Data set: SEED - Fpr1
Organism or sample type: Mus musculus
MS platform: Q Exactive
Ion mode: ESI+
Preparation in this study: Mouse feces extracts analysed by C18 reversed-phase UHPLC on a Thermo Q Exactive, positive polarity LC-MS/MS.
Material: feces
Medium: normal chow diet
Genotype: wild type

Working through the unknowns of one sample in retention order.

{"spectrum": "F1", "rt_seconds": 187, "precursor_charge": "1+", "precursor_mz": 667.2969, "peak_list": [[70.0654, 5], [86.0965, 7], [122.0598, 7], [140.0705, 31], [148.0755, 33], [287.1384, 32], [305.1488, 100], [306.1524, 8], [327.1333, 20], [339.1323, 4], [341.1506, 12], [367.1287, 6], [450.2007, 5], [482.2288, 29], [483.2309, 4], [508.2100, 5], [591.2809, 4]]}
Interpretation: C34H43N4O10+; most likely C34H42N4O10 as [M+H]+. No structure assigned. (p = 0.76).
Candidates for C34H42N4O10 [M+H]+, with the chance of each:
  COC(=O)C1C(=O)c2c([nH]c(CC3NC(=O)C(C)=C3CCO)c2C)C1c1[nH]c(CC2NC(=O)C(C(O)CO)=C2C)c(C)c1CCC(=O)O (in silico): 7%
  Cc1c(C=O)[nH]c(Cc2[nH]c3c(c2C)C(=O)C(C(=O)O)C3c2[nH]c(CC3NC(=O)C(C(O)CO)C3C)c(C)c2CCC(=O)O)c1CCO (in silico): 3%
  none of these: 90%
Peak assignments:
  70.0654: C4H8N+
  86.0965: C5H12N+
  122.0598: C7H8NO+
  140.0705: C7H10NO2+
  148.0755: C9H10NO+
  287.1384: C16H19N2O3+
  305.1488: C16H21N2O4+
  327.1333: C18H19N2O4+
  341.1506: C19H21N2O4+
  367.1287: C20H19N2O5+
  450.2007: C25H28N3O5+
  482.2288: C26H32N3O6+
  508.2100: C32H30NO5+
  591.2809: C32H39N4O7+

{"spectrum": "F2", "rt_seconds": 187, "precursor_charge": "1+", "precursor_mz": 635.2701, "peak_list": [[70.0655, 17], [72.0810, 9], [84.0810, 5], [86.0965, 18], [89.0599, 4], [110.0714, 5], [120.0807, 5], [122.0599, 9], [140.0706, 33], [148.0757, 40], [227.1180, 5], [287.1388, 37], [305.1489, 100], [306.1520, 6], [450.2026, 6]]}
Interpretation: C33H39N4O9+; most likely C33H38N4O9 as [M+H]+. No structure assigned. This scan alone may not settle the call. (p = 0.84).
Peak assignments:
  70.0655: C4H8N+
  72.0810: C4H10N+
  84.0810: C5H10N+
  86.0965: C5H12N+
  110.0714: C5H8N3+
  120.0807: C8H10N+
  122.0599: C7H8NO+
  140.0706: C7H10NO2+
  148.0757: C9H10NO+
  227.1180: C14H15N2O+
  287.1388: C16H19N2O3+
  305.1489: C16H21N2O4+
  450.2026: C25H28N3O5+

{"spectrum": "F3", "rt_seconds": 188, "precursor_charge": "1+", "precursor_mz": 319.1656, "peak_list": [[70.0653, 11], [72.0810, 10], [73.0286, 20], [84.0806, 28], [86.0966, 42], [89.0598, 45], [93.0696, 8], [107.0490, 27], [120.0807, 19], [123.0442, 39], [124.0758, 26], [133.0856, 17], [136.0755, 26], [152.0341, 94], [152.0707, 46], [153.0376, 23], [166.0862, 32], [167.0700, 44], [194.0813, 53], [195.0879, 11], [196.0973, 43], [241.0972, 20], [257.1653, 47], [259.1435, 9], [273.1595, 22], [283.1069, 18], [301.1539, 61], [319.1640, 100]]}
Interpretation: Best ion formula, uncertain: C17H23N2O4+. This scan alone may not settle the call. (p = 0.68).
Peak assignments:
  70.0653: C4H8N+
  72.0810: C4H10N+
  73.0286: C3H5O2+
  84.0806: C5H10N+
  86.0966: C5H12N+
  93.0696: C7H9+
  107.0490: C7H7O+
  120.0807: C8H10N+
  123.0442: C7H7O2+
  124.0758: C7H10NO+
  136.0755: C8H10NO+
  152.0341: C7H6NO3+
  152.0707: C8H10NO2+
  166.0862: C9H12NO2+
  167.0700: C9H11O3+
  194.0813: C10H12NO3+
  196.0973: C10H14NO3+
  241.0972: C14H13N2O2+
  257.1653: C16H21N2O+
  259.1435: C15H19N2O2+
  273.1595: C16H21N2O2+
  301.1539: C17H21N2O3+
  319.1640: C17H23N2O4+ (precursor)

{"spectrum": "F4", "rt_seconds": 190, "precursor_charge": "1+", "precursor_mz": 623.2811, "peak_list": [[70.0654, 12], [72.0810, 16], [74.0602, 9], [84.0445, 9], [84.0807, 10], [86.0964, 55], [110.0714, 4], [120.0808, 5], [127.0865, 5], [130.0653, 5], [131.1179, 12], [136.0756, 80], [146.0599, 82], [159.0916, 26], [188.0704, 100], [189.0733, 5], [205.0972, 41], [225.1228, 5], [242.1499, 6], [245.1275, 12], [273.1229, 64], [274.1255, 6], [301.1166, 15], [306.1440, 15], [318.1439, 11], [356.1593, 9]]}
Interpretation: Best ion formula, uncertain: C31H39N6O8+. (p = 0.76).
Peak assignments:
  70.0654: C4H8N+
  72.0810: C4H10N+
  74.0602: C3H8NO+
  84.0445: C4H6NO+
  84.0807: C5H10N+
  86.0964: C5H12N+
  110.0714: C5H8N3+
  120.0808: C8H10N+
  127.0865: C6H11N2O+
  130.0653: C9H8N+
  131.1179: C6H15N2O+
  136.0756: C8H10NO+
  146.0599: C9H8NO+
  159.0916: C10H11N2+
  188.0704: C11H10NO2+
  205.0972: C11H13N2O2+
  225.1228: C11H17N2O3+
  242.1499: C11H20N3O3+
  245.1275: C14H17N2O2+
  273.1229: C15H17N2O3+
  306.1440: C15H20N3O4+
  318.1439: C16H20N3O4+
  356.1593: C19H22N3O4+

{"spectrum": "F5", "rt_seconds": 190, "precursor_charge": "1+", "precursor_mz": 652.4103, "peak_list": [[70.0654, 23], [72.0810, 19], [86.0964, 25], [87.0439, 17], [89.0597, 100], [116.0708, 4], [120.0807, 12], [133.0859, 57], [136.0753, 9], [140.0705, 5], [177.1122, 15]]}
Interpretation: Best ion formula, uncertain: C28H62NO15+. (p = 0.90).
Peak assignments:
  87.0439: C4H7O2+
  89.0597: C4H9O2+
  133.0859: C6H13O3+
  177.1122: C8H17O4+

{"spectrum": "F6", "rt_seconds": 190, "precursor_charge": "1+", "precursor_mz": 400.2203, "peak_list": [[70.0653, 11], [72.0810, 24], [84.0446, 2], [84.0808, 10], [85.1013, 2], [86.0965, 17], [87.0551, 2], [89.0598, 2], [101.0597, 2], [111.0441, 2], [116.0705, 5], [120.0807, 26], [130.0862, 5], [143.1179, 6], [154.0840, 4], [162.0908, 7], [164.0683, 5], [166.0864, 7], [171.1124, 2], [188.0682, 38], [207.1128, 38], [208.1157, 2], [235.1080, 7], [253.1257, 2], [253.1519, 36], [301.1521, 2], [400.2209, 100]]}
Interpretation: Tentatively Ile-Val-Phe, CCC(C)C(N)C(=O)NC(C(=O)NC(Cc1ccccc1)C(=O)O)C(C)C or a related isomer (C20H31N3O4, [M+Na]+). (p = 0.51).
Peak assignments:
  70.0653: C4H8N+
  72.0810: C4H10N+
  84.0446: C4H6NO+
  84.0808: C5H10N+
  85.1013: C6H13+
  86.0965: C5H12N+
  87.0551: C3H7N2O+
  101.0597: C5H9O2+
  111.0441: C6H7O2+
  116.0705: C5H10NO2+
  120.0807: C8H10N+
  130.0862: C6H12NO2+
  143.1179: C7H15N2O+
  154.0840: C6H13NNaO2+
  162.0908: C10H12NO+
  164.0683: C7H11NNaO2+
  166.0864: C9H12NO2+
  171.1124: C8H15N2O2+
  188.0682: C9H11NNaO2+
  207.1128: C11H15N2O2+
  235.1080: C12H15N2O3+
  253.1519: C11H22N2NaO3+
  301.1521: C15H22N2NaO3+
  400.2209: C20H31N3NaO4+ (precursor)

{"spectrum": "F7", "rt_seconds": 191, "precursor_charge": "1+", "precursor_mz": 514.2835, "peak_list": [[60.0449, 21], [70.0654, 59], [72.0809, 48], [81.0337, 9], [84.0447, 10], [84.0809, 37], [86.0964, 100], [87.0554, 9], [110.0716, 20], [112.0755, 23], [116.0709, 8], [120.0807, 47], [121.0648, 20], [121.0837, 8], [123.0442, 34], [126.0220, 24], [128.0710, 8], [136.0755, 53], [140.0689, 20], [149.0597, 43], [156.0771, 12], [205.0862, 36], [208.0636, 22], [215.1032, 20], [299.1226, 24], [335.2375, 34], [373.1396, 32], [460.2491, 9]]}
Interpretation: Best ion formula, uncertain: C26H44NO7S+. This scan alone may not settle the call. (p = 0.85).
Peak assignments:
  60.0449: C2H6NO+
  70.0654: C4H8N+
  72.0809: C4H10N+
  81.0337: C5H5O+
  84.0447: C4H6NO+
  84.0809: C5H10N+
  86.0964: C5H12N+
  112.0755: C6H10NO+
  116.0709: C5H10NO2+
  120.0807: C8H10N+
  121.0648: C8H9O+
  123.0442: C7H7O2+
  126.0220: C2H8NO3S+
  128.0710: C6H10NO2+
  136.0755: C8H10NO+
  149.0597: C9H9O2+
  205.0862: C12H13O3+
  208.0636: C7H14NO4S+
  335.2375: C24H31O+

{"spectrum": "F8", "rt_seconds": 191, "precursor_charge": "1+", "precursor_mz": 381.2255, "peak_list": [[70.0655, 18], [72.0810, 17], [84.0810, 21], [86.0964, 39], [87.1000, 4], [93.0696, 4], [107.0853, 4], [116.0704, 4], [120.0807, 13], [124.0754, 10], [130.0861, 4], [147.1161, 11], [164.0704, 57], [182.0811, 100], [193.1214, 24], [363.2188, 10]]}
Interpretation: By mass alone: 147.1161 C11H15+, 124.0754 C7H10NO+, 120.0807 C8H10N+, 86.0964 C5H12N+, 84.0810 C5H10N+, 72.0810 C4H10N+, 70.0655 C4H8N+. Formula candidates: C16H34ClN4O4+ (score 0.09, explains 88%).

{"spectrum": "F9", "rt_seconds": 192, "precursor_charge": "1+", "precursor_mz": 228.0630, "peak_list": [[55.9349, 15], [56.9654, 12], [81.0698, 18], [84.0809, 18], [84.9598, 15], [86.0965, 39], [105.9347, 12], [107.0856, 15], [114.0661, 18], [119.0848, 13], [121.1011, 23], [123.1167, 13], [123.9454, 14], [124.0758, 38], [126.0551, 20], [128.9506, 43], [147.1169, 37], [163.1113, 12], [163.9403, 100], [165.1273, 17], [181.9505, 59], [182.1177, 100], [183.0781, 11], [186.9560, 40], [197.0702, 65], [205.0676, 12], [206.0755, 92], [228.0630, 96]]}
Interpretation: Reads as inorganic or metal-containing ion. This scan alone may not settle the call. (p = 0.78)

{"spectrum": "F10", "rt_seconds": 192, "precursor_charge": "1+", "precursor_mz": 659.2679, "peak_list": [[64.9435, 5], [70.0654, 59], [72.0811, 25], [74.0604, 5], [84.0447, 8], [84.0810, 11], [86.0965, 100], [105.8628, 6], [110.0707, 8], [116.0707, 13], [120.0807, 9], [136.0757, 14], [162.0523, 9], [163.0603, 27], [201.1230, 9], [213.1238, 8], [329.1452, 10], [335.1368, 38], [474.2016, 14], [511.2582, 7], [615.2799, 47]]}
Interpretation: C33H40N4NaO9+; most likely C33H40N4O9 as [M+Na]+. No structure assigned. Another ion of the same compound would help confirm this. (p = 0.85).
Peak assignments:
  70.0654: C4H8N+
  72.0811: C4H10N+
  74.0604: C3H8NO+
  84.0447: C4H6NO+
  84.0810: C5H10N+
  86.0965: C5H12N+
  110.0707: C5H8N3+
  116.0707: C5H10NO2+
  120.0807: C8H10N+
  136.0757: C8H10NO+
  162.0523: C7H9NNaO2+
  163.0603: C6H11O5+
  201.1230: C9H17N2O3+
  213.1238: C10H17N2O3+
  329.1452: C13H21N4O6+
  335.1368: C18H20N2NaO3+
  615.2799: C32H40N4NaO7+

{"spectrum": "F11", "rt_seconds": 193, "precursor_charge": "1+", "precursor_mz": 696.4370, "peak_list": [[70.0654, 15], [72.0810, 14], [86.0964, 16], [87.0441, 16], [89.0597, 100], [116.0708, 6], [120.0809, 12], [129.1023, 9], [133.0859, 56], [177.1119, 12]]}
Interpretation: Tentatively HO-PEG15-OH, OCCOCCOCCOCCOCCOCCOCCOCCOCCOCCOCCOCCOCCOCCOCCO (C30H62O16, [M+NH4]+). (p = 0.69).
Candidates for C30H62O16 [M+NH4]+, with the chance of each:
  HO-PEG15-OH, OCCOCCOCCOCCOCCOCCOCCOCCOCCOCCOCCOCCOCCOCCOCCO: 69%
  none of these: 31%
Peak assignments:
  87.0441: C4H7O2+
  89.0597: C4H9O2+
  133.0859: C6H13O3+
  177.1119: C8H17O4+

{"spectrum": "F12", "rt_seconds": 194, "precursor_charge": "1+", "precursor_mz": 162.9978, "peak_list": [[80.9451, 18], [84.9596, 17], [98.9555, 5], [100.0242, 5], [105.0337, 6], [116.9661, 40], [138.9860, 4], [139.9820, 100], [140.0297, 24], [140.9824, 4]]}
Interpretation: Reads as inorganic or metal-containing ion. (p = 0.80)

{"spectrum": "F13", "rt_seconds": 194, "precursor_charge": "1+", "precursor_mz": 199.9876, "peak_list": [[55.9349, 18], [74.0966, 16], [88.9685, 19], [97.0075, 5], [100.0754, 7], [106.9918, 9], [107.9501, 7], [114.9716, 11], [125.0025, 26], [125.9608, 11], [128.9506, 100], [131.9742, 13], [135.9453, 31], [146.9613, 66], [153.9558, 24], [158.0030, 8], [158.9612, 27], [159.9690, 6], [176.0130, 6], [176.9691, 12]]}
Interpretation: Reads as inorganic or metal-containing ion. (p = 0.80)

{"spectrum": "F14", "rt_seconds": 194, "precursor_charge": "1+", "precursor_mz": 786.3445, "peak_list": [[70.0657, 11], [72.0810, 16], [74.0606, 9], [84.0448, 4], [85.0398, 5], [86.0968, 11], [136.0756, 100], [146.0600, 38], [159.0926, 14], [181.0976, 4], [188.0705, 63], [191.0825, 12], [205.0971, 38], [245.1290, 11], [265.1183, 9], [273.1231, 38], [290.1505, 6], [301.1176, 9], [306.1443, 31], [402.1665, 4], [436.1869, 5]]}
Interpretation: By mass alone: 136.0756 C8H10NO+, 86.0968 C5H12N+, 74.0606 C3H8NO+, 72.0810 C4H10N+, 70.0657 C4H8N+.

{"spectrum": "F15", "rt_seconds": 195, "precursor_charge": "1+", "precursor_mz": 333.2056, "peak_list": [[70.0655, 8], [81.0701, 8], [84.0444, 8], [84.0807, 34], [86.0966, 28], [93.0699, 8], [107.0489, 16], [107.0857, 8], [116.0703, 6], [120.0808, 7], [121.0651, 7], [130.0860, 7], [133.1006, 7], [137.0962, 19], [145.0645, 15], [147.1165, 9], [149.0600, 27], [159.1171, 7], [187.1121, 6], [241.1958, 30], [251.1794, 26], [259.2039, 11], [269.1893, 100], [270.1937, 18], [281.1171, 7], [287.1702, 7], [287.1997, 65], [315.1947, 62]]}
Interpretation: Losses from the precursor: H2O to 315.1947, CH2O2 to 287.1997, CH2O2 + H2O to 269.1893. By mass alone: 159.1171 C12H15+, 147.1165 C11H15+, 137.0962 C9H13O+, 133.1006 C10H13+, 130.0860 C6H12NO2+, 121.0651 C8H9O+, 120.0808 C8H10N+, 116.0703 C5H10NO2+, 107.0857 C8H11+, 107.0489 C7H7O+, 93.0699 C7H9+, 86.0966 C5H12N+, 84.0807 C5H10N+, 84.0444 C4H6NO+, 81.0701 C6H9+, 70.0655 C4H8N+.

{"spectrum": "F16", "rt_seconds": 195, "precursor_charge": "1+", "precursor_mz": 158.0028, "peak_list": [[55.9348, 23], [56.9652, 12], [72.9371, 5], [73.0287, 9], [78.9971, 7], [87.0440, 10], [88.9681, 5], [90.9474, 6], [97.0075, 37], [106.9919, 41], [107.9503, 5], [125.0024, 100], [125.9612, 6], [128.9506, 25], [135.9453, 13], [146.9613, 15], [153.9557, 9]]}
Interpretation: No confident match or formula.

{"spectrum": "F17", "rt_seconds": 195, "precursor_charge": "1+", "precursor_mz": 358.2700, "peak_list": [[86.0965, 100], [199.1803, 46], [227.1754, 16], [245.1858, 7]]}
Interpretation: C18H36N3O4+; most likely C18H35N3O4 as [M+H]+. No structure assigned. (p = 0.99).
Candidates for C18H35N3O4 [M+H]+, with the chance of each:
  Leu-leu-leu, CC(C)CC(N)C(=O)NC(CC(C)C)C(=O)NC(CC(C)C)C(=O)O: 15%
  Ile-Ile-Ile, CCC(C)C(N)C(=O)NC(C(=O)NC(C(=O)O)C(C)CC)C(C)CC: 4%
  none of these: 81%
Peak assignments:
  86.0965: C5H12N+
  199.1803: C11H23N2O+
  227.1754: C12H23N2O2+
  245.1858: C12H25N2O3+

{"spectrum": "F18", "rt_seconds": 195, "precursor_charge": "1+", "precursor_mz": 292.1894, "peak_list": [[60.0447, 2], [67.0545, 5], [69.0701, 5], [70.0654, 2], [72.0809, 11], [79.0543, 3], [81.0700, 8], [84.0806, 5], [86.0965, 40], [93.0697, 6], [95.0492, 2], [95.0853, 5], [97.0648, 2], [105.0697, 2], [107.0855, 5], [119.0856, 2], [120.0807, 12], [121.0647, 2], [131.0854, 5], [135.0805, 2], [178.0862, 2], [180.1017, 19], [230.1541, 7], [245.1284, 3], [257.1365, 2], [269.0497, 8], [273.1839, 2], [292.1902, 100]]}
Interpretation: By mass alone: 135.0805 C9H11O+, 131.0854 C10H11+, 121.0647 C8H9O+, 120.0807 C8H10N+, 119.0856 C9H11+, 107.0855 C8H11+, 95.0853 C7H11+, 93.0697 C7H9+, 86.0965 C5H12N+, 84.0806 C5H10N+, 81.0700 C6H9+, 79.0543 C6H7+, 72.0809 C4H10N+, 70.0654 C4H8N+, 69.0701 C5H9+, 67.0545 C5H7+, 60.0447 C2H6NO+. Formula candidates: C17H26NO3+ (score 0.44, explains 88%).

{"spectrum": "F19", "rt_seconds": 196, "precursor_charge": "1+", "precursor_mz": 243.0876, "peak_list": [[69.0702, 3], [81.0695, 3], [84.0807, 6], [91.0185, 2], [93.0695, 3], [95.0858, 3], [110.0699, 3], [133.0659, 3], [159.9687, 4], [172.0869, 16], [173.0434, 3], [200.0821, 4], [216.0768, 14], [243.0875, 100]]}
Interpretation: Likely lumichrome, Cc1cc2nc3[nH]c(=O)[nH]c(=O)c3nc2cc1C (C12H10N4O2, [M+H]+). Class: Pteridines and derivatives. (p = 0.89).
Candidates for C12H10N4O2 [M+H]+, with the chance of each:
  lumichrome, Cc1cc2nc3[nH]c(=O)[nH]c(=O)c3nc2cc1C: 89%
  none of these: 11%
Peak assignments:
  172.0869: C10H10N3+
  200.0821: C11H10N3O+
  216.0768: C11H10N3O2+
  243.0875: C12H11N4O2+ (precursor)
